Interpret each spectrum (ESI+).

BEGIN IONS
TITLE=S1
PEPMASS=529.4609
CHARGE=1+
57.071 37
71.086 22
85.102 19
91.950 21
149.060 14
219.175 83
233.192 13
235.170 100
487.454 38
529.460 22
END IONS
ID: Precursor loses C2H2O to 487.454. Ranked ion formulas (unconfirmed): C35H61O3+ (65% of fragment height). Top candidate: [M+H]+ of C35H60O3. Under C35H61O3+: assigned ions: 487.454 C33H59O2+, 235.170 C15H23O2+, 233.192 C16H25O+, 219.175 C15H23O+, 149.060 C9H9O2+, 85.102 C6H13+, 71.086 C5H11+, 57.071 C4H9+. It comes off at 21.2 min. Energy setting: 27.5.

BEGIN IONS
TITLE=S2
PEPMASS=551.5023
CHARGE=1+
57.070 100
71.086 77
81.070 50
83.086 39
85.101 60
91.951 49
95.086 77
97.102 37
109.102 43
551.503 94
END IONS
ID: Ion formula probably C35H67O4+. It comes off at 21.1 min. Energy setting: 27.5.
Peak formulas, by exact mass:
57.070 C4H9+
71.086 C5H11+
81.070 C6H9+
83.086 C6H11+
85.101 C6H13+
95.086 C7H11+
97.102 C7H13+
109.102 C8H13+
551.503 C35H67O4+ precursor

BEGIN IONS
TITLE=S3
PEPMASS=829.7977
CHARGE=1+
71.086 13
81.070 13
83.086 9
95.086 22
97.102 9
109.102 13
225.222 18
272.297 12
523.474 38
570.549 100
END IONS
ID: No confident match or formula. It comes off at 21.0 min. Energy setting: 27.5.

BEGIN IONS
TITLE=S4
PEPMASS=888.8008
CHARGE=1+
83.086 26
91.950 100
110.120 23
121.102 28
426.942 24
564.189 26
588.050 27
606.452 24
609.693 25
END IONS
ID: Ion formula probably C56H106NO6+. Much of the strong signal is not assigned to this ion. It comes off at 21.0 min. Energy setting: 27.5.

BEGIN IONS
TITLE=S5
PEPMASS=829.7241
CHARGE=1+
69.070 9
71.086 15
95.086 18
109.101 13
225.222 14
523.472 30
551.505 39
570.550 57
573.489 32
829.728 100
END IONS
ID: Ion formula probably C51H98NaO6+. Class: Glycerolipids. (p = 0.85). It comes off at 21.1 min. Energy setting: 27.5.
Peak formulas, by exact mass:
69.070 C5H9+
71.086 C5H11+
95.086 C7H11+
109.101 C8H13+
225.222 C15H29O+
573.489 C35H66NaO4+
829.728 C51H98NaO6+ precursor

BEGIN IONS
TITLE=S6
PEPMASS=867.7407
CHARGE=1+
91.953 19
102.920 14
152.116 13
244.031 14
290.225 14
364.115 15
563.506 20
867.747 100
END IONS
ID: Ion formula C54H100NaO6+; adduct and structure open. This ion alone may not settle the call. It comes off at 21.0 min. Energy setting: 27.5.

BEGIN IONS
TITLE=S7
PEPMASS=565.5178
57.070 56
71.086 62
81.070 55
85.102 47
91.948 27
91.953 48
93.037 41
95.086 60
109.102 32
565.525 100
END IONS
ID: Ion formula probably C36H69O4+. It comes off at 21.2 min. Energy setting: 27.5.
Peak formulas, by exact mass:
57.070 C4H9+
71.086 C5H11+
81.070 C6H9+
85.102 C6H13+
95.086 C7H11+
109.102 C8H13+
565.525 C36H69O4+ precursor

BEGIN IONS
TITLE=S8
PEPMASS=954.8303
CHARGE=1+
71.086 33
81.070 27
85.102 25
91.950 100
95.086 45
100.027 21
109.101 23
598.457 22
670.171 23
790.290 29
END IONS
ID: No confident match or formula. It comes off at 21.0 min. Energy setting: 27.5.

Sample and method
Instrument: Thermo Q Exactive Orbitrap
Run type: blank
Data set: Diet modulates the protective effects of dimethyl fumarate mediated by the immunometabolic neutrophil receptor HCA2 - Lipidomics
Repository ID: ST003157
